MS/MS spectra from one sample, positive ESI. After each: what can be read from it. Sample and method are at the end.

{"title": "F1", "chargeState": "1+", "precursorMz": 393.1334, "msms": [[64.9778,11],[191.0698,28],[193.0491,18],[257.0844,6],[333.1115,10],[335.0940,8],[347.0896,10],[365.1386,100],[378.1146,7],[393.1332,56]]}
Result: [M+H-H2O]+ of C23H22O7; a weak lead is Tephrosin, COc1cc2c(cc1OC)C1(O)C(=O)c3ccc4c(c3OC1CO2)C=CC(C)(C)O4 or something close to it. Class: Isoflavonoids. Estimated probability 0.59. RT = 8.8 min.
Structure candidates for C23H22O7 [M+H-H2O]+, most likely first: 0.14 Tephrosin, COc1cc2c(cc1OC)C1(O)C(=O)c3ccc4c(c3OC1CO2)C=CC(C)(C)O4 | 0.11 Sarcolobine, COc1cc2c(cc1OC)C1(O)C(=O)c3ccc4c(c3OC1CO2)C1C(O4)C1(C)C | 0.06 [IIN-based: Match], C=C(C)C1Cc2c(ccc3c2OC2COc4cc(OC)c(OC)cc4C2(O)C3=O)O1 | 0.69 other
Peak formulas, by exact mass: 191.0698 = C11H11O3+ | 193.0491 = C10H9O4+ | 333.1115 = C21H17O4+ (loss of C2H4O2) | 365.1386 = C22H21O5+ (loss of CO) | 393.1332 = C23H21O6+ (precursor)

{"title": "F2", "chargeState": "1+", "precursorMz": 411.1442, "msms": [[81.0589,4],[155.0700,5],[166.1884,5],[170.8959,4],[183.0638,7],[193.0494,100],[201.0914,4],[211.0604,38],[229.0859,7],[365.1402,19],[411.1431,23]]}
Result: [M+H]+ of C23H22O7; best candidate, uncertain: Tephrosin, COc1cc2c(cc1OC)C1(O)C(=O)c3ccc4c(c3OC1CO2)C=CC(C)(C)O4. Class: Isoflavonoids. Estimated probability 0.55. RT = 9.1 min.
Structure candidates for C23H22O7 [M+H]+, most likely first: 0.55 Tephrosin, COc1cc2c(cc1OC)C1(O)C(=O)c3ccc4c(c3OC1CO2)C=CC(C)(C)O4 | 0.19 [IIN-based: Match], C=C(C)C1Cc2c(ccc3c2OC2COc4cc(OC)c(OC)cc4C2(O)C3=O)O1 | 0.10 COc1cc2c(cc1OC)C1(O)C(=O)c3ccc4c(c3OC1CO2)C(C)(C)C=CO4 | 0.09 Sarcolobine, COc1cc2c(cc1OC)C1(O)C(=O)c3ccc4c(c3OC1CO2)C1C(O4)C1(C)C | 0.07 other
Peak formulas, by exact mass: 155.0700 = C8H11O3+ | 193.0494 = C10H9O4+ | 201.0914 = C13H13O2+ | 211.0604 = C10H11O5+ | 229.0859 = C14H13O3+ | 411.1431 = C23H23O7+ (precursor)

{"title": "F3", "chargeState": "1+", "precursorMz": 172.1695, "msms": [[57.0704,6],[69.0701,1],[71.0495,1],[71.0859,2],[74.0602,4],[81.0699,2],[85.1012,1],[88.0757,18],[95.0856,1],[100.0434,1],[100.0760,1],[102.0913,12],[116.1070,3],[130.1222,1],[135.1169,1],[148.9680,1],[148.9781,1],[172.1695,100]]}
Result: [M+H]+ of C10H21NO, probably Decanamide, CCCCCCCCCC(N)=O. Class: Fatty Acyls. Estimated probability 0.74. RT = 9.8 min.
Structure candidates for C10H21NO [M+H]+, most likely first: 0.74 Decanamide, CCCCCCCCCC(N)=O | 0.26 other
Peak formulas, by exact mass: 57.0704 = C4H9+ | 69.0701 = C5H9+ | 71.0495 = C4H7O+ | 71.0859 = C5H11+ | 74.0602 = C3H8NO+ (loss of C7H14) | 81.0699 = C6H9+ (loss of C4H13NO) | 85.1012 = C6H13+ (loss of C4H9NO) | 88.0757 = C4H10NO+ (loss of C6H12) | 100.0760 = C5H10NO+ (loss of C5H12) | 102.0913 = C5H12NO+ (loss of C5H10) | 116.1070 = C6H14NO+ (loss of C4H8) | 130.1222 = C7H16NO+ (loss of C3H6) | 172.1695 = C10H22NO+ (precursor)

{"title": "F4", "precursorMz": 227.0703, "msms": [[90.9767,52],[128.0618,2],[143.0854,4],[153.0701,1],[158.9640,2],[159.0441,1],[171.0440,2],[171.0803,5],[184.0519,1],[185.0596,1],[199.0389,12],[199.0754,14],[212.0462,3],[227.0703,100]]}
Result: The ion is C14H11O3+. RT = 10.1 min

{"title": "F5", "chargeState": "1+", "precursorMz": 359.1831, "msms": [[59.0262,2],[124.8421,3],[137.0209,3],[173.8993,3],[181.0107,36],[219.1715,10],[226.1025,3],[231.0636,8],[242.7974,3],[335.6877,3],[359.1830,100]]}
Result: Ion formula probably C19H28NaO5+. A better scan would help confirm this. Estimated probability 0.81. RT = 10.7 min.
Peak formulas, by exact mass: 137.0209 = C5H6NaO3+ | 181.0107 = C6H6NaO5+ | 219.1715 = C13H24NaO+ | 231.0636 = C11H12NaO4+ | 359.1830 = C19H28NaO5+ (precursor)

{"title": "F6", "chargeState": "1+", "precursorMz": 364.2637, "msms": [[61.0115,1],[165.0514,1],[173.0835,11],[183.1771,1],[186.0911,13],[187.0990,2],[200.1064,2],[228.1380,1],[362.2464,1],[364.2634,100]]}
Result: [M+H]+ of C25H33NO; a weak lead is CCC=CCC=CCC=CCCCCCc1cc(=O)c2ccccc2n1C or something close to it. Class: Quinolines and derivatives. Estimated probability 0.57. RT = 10.7 min.
Structure candidates for C25H33NO [M+H]+, most likely first: 0.57 CCC=CCC=CCC=CCCCCCc1cc(=O)c2ccccc2n1C | 0.43 other
Peak formulas, by exact mass: 173.0835 = C11H11NO+• | 186.0911 = C12H12NO+ | 187.0990 = C12H13NO+• | 200.1064 = C13H14NO+ | 228.1380 = C15H18NO+ | 364.2634 = C25H34NO+ (precursor)

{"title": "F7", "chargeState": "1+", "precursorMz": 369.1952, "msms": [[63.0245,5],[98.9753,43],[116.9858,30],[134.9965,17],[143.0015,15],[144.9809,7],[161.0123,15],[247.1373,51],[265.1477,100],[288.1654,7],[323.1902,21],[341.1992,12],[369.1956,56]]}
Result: Reads as calcium adduct ion (CaC18H33O5+). Estimated probability 0.67. RT = 10.9 min

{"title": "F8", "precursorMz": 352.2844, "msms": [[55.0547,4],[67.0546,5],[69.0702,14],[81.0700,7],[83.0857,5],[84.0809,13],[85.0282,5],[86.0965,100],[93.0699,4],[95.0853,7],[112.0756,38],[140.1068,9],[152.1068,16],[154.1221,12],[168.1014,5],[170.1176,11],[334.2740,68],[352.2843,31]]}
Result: A weak lead: FA 16:2;O2 amide of piperidine, C21H37NO3, [M+H]+. Estimated probability 0.51. RT = 11.3 min.
Peak formulas, by exact mass: 55.0547 = C4H7+ | 67.0546 = C5H7+ | 69.0702 = C5H9+ | 81.0700 = C6H9+ | 83.0857 = C6H11+ | 84.0809 = C5H10N+ | 85.0282 = C4H5O2+ | 86.0965 = C5H12N+ | 93.0699 = C7H9+ | 95.0853 = C7H11+ | 112.0756 = C6H10NO+ | 140.1068 = C8H14NO+ | 152.1068 = C9H14NO+ | 154.1221 = C9H16NO+ | 168.1014 = C9H14NO2+ | 170.1176 = C9H16NO2+ | 334.2740 = C21H36NO2+ (loss of H2O) | 352.2843 = C21H38NO3+ (precursor)

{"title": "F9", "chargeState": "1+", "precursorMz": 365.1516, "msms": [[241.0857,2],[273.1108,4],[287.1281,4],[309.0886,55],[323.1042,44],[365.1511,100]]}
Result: Losses from the precursor: C3H6 to 323.1042, C4H8 to 309.0886. Ranked ion formulas (unconfirmed): C19H26O5P+, score 0.15. RT = 11.6 min

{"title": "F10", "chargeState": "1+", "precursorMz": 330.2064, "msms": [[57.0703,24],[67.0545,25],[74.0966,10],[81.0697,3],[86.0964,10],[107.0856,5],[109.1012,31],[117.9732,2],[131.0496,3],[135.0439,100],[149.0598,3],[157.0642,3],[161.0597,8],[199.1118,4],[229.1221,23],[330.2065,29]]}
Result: [M+H]+ of C20H27NO3; a weak lead is Retrofractamide C, CC(C)CNC(=O)C=CCCCCC=Cc1ccc2c(c1)OCO2 or something close to it. Class: Benzodioxoles. Estimated probability 0.51. RT = 11.6 min.
Structure candidates for C20H27NO3 [M+H]+, most likely first: 0.28 Retrofractamide C, CC(C)CNC(=O)C=CCCCCC=Cc1ccc2c(c1)OCO2 | 0.06 CCC(C)NC(=O)C=CCCCCC=Cc1ccc2c(c1)OCO2 (in silico) | 0.66 other
Peak formulas, by exact mass: 57.0703 = C4H9+ | 67.0545 = C5H7+ | 74.0966 = C4H12N+ | 86.0964 = C5H12N+ | 107.0856 = C8H11+ | 109.1012 = C8H13+ | 135.0439 = C8H7O2+ | 161.0597 = C10H9O2+ | 229.1221 = C15H17O2+ | 330.2065 = C20H28NO3+ (precursor)

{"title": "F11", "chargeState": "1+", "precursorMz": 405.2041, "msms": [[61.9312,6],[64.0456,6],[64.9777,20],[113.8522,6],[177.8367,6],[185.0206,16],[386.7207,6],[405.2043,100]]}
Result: Ion formula probably C24H30NaO4+. Another ion of the same compound would help confirm this. RT = 12.4 min

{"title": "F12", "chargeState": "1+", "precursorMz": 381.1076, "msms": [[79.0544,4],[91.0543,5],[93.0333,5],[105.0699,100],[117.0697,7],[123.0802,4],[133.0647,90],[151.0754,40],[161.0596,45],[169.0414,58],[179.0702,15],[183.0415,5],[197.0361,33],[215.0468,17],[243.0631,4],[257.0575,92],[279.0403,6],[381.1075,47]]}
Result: By mass alone: 151.0754 C9H11O2+, 117.0697 C9H9+, 105.0699 C8H9+, 91.0543 C7H7+. Ranked ion formulas (unconfirmed): C16H23NaO7P+, score 0.12. RT = 12.5 min

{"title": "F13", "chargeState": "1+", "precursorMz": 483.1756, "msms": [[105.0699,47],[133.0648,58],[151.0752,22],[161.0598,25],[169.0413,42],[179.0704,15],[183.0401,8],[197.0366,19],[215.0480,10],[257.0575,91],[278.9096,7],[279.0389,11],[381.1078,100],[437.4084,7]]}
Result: [M+Na]+ of C22H33ClO8; best candidate, uncertain: Chlorovaltrate K, CC(=O)OC1CC2C(COC(=O)CC(C)C)=COC(OC(=O)CC(C)C)C2C1(O)CCl. Class: Prenol lipids. Estimated probability 0.60. RT = 12.5 min.
Structure candidates for C22H33ClO8 [M+Na]+, most likely first: 0.60 Chlorovaltrate K, CC(=O)OC1CC2C(COC(=O)CC(C)C)=COC(OC(=O)CC(C)C)C2C1(O)CCl | 0.03 CC(=O)OC1(CCl)C(O)CC2C(COC(=O)CC(C)C)=COC(OC(=O)CC(C)C)C21 (in silico) | 0.37 other
Peak formulas, by exact mass: 105.0699 = C8H9+ | 133.0648 = C9H9O+ | 151.0752 = C9H11O2+ | 161.0598 = C10H9O2+ | 169.0413 = C9H10ClO+ | 179.0704 = C10H11O3+ | 279.0389 = C12H13ClNaO4+ | 381.1078 = C17H23ClNaO6+

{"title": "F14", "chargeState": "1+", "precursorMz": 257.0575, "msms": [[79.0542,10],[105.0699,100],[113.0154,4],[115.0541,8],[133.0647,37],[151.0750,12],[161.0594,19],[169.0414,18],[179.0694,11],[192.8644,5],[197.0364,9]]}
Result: Ion formula probably C12H14ClO4+. Estimated probability 0.67. RT = 12.6 min.
Peak formulas, by exact mass: 79.0542 = C6H7+ | 105.0699 = C8H9+ | 113.0154 = C6H6Cl+ | 115.0541 = C9H7+ | 133.0647 = C9H9O+ | 151.0750 = C9H11O2+ | 161.0594 = C10H9O2+ (loss of C2H5ClO2) | 169.0414 = C9H10ClO+ (loss of C3H4O3) | 179.0694 = C10H11O3+ (loss of C2H3ClO) | 197.0364 = C10H10ClO2+ (loss of C2H4O2)

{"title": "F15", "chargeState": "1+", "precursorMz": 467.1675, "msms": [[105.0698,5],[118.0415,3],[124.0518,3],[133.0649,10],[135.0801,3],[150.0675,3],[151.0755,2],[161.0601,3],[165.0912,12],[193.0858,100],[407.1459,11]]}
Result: [M+Na]+ of C24H28O8; best candidate, uncertain: C=CCc1cc(OC)c(OC(C)C(OC(C)=O)c2cc(OC)c3c(c2)OCO3)c(OC)c1. Class: Benzene and substituted derivatives. Estimated probability 0.62. RT = 12.6 min.
Structure candidates for C24H28O8 [M+Na]+, most likely first: 0.62 C=CCc1cc(OC)c(OC(C)C(OC(C)=O)c2cc(OC)c3c(c2)OCO3)c(OC)c1 | 0.38 other
Peak formulas, by exact mass: 105.0698 = C8H9+ | 133.0649 = C9H9O+ | 165.0912 = C10H13O2+ | 193.0858 = C11H13O3+ | 407.1459 = C22H24NaO6+ (loss of C2H4O2)

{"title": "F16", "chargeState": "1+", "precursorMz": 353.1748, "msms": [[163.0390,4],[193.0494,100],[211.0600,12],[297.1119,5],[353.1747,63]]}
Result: Ion C22H25O4+, likely [M+H]+ of C22H24O4; structure open. Estimated probability 0.72. RT = 12.6 min.
Peak formulas, by exact mass: 163.0390 = C9H7O3+ | 193.0494 = C10H9O4+ | 297.1119 = C18H17O4+ (loss of C4H8) | 353.1747 = C22H25O4+ (precursor)

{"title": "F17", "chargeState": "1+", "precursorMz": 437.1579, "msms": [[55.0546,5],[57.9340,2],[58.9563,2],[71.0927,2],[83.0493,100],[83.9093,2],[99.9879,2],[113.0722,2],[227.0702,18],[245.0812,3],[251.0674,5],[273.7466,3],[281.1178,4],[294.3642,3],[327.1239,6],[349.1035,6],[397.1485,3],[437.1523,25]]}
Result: Ion C23H26NaO7+, likely [M+Na]+ of C23H26O7; structure open. Estimated probability 0.86. RT = 13.0 min.
Structure candidates for C23H26O7 [M+Na]+, most likely first: 0.44 CC(C)=CC(=O)OC1C(OC(=O)C(C)C)c2c(ccc3ccc(=O)oc23)OC1(C)C | 0.06 CC=C(C)C(=O)OC1C(OC(=O)C(C)C)c2c(ccc3ccc(=O)oc23)OC1(C)C | 0.50 other
Peak formulas, by exact mass: 55.0546 = C4H7+ | 83.0493 = C5H7O+ | 227.0702 = C14H11O3+ | 251.0674 = C14H12NaO3+ | 281.1178 = C18H17O3+ | 349.1035 = C19H18NaO5+ (loss of C4H8O2) | 437.1523 = C23H26NaO7+ (precursor)

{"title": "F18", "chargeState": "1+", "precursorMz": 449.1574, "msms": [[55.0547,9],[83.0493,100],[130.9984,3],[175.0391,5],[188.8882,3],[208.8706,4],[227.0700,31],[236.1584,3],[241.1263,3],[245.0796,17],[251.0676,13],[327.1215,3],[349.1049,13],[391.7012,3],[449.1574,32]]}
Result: [M+Na]+ of C24H26O7; a weak lead is Calipteryxin, CC=C(C)C(=O)OC1C(OC(=O)C=C(C)C)c2c(ccc3ccc(=O)oc23)OC1(C)C or something close to it. Class: Coumarins and derivatives. Estimated probability 0.52. RT = 13.3 min.
Structure candidates for C24H26O7 [M+Na]+, most likely first: 0.17 CC=C(C)C(=O)OC1c2c(ccc3ccc(=O)oc23)OC(C)(C)C1OC(=O)C(C)=CC | 0.13 CC(C)=CC(=O)OC1c2c(ccc3ccc(=O)oc23)OC(C)(C)C1OC(=O)C=C(C)C | 0.10 Calipteryxin, CC=C(C)C(=O)OC1C(OC(=O)C=C(C)C)c2c(ccc3ccc(=O)oc23)OC1(C)C | 0.04 Decursidin, CC(C)=CC(=O)OC1c2cc3ccc(=O)oc3cc2OC(C)(C)C1OC(=O)C=C(C)C | 0.04 CCC=CC(=O)OC1c2c(ccc3ccc(=O)oc23)OC(C)(C)C1OC(=O)C=CCC | 0.52 other
Peak formulas, by exact mass: 55.0547 = C4H7+ | 83.0493 = C5H7O+ | 175.0391 = C10H7O3+ | 227.0700 = C14H11O3+ | 251.0676 = C14H12NaO3+ | 349.1049 = C19H18NaO5+ | 449.1574 = C24H26NaO7+ (precursor)

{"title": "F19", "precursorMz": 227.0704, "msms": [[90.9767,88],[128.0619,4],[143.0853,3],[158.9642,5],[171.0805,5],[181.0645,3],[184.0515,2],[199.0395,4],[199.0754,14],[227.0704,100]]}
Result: The ion is C14H11O3+. RT = 13.4 min

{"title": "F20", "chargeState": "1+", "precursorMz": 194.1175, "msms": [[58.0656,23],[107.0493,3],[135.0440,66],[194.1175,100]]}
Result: [M]+ of C11H16NO2; best candidate, uncertain: (4-carboxyphenyl)methyl-trimethylazanium, C[N+](C)(C)Cc1ccc(C(=O)O)cc1. Estimated probability 0.58. RT = 13.4 min.
Structure candidates for C11H16NO2 [M]+, most likely first: 0.58 (4-carboxyphenyl)methyl-trimethylazanium, C[N+](C)(C)Cc1ccc(C(=O)O)cc1 | 0.06 (3-carboxyphenyl)methyl-trimethylazanium, C[N+](C)(C)Cc1cccc(C(=O)O)c1 | 0.36 other
Peak formulas, by exact mass: 58.0656 = C3H8N+ | 107.0493 = C7H7O+ (loss of C4H9NO) | 135.0440 = C8H7O2+ (loss of C3H9N) | 194.1175 = C11H16NO2+ (precursor)

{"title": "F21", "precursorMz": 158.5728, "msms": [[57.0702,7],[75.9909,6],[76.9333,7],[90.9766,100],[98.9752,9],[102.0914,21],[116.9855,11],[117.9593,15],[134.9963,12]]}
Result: Reads as inorganic or metal-containing ion. Estimated probability 0.80. RT = 13.9 min

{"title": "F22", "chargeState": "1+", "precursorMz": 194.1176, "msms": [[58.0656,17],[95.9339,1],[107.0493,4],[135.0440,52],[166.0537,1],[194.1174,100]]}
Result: [M]+ of C11H16NO2; best candidate, uncertain: (4-carboxyphenyl)methyl-trimethylazanium, C[N+](C)(C)Cc1ccc(C(=O)O)cc1. Estimated probability 0.58. RT = 13.9 min.
Structure candidates for C11H16NO2 [M]+, most likely first: 0.58 (4-carboxyphenyl)methyl-trimethylazanium, C[N+](C)(C)Cc1ccc(C(=O)O)cc1 | 0.06 (3-carboxyphenyl)methyl-trimethylazanium, C[N+](C)(C)Cc1cccc(C(=O)O)c1 | 0.36 other
Peak formulas, by exact mass: 58.0656 = C3H8N+ | 107.0493 = C7H7O+ (loss of C4H9NO) | 135.0440 = C8H7O2+ (loss of C3H9N) | 194.1174 = C11H16NO2+ (precursor)

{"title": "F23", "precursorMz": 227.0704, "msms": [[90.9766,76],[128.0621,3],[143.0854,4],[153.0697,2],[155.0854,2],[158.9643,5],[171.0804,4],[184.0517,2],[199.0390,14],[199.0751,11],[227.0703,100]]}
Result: The ion is C14H11O3+. RT = 14.6 min

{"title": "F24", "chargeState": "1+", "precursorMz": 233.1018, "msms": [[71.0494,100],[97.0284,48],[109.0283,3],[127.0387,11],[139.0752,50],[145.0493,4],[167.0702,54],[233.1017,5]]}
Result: Ion formula probably C10H17O6+. The call may need more than this one scan. Estimated probability 0.84. RT = 14.6 min.
Structure candidates for C10H18O7 [M+H-H2O]+, most likely first: 0.05 CC(C)C(=O)OC1C(CO)OC(O)C(O)C1O | 0.03 CCCC(=O)OC(C(O)C=O)C(O)C(O)CO | 0.03 CC(C)C(=O)OCC(O)C(O)C(O)C(O)C=O | 0.03 CC(C)C(=O)OC1C(O)C(O)OC(CO)C1O (in silico) | 0.86 other
Peak formulas, by exact mass: 71.0494 = C4H7O+ | 97.0284 = C5H5O2+ | 127.0387 = C6H7O3+ | 139.0752 = C8H11O2+ (loss of C2H6O4) | 167.0702 = C9H11O3+ (loss of CH6O3) | 233.1017 = C10H17O6+ (precursor)

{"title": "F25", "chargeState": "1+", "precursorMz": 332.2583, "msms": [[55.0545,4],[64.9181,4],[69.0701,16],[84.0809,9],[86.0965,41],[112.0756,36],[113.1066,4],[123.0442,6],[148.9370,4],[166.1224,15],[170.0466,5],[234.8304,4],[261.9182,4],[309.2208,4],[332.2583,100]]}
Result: A weak lead: FA 16:4;O amide of piperidine, C21H33NO2, [M+H]+. Estimated probability 0.51. RT = 14.6 min.
Peak formulas, by exact mass: 55.0545 = C4H7+ | 69.0701 = C5H9+ | 84.0809 = C5H10N+ | 86.0965 = C5H12N+ | 112.0756 = C6H10NO+ | 123.0442 = C7H7O2+ | 166.1224 = C10H16NO+ | 332.2583 = C21H34NO2+ (precursor)

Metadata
Mass spectrometer: Q Exactive
Preparation in this study: Pooled natural product library plates 8, 10, 18, 20 and 28 analysed by LC-MS/MS on a Q Exactive with varying in-source fragmentation energies and ddMS2 collision energies.
Study design: Benchmarking dataset of NIH natural product library plates pooled and run on a Q Exactive. Runs vary in in-source fragmentation energy and MS2 collision energy. No biological groups are compared.
Method: ddMS2 collision energy 15 eV with in-source fragmentation
Run type: standard
Material: NIH natural products library pooled plates 8, 10, 18, 20, 28
Study: IIN - Benchmarking dataset - NIH Natural Products - Dilutions and in-source fragmentation experiments
Tags: Benchmarking
MassIVE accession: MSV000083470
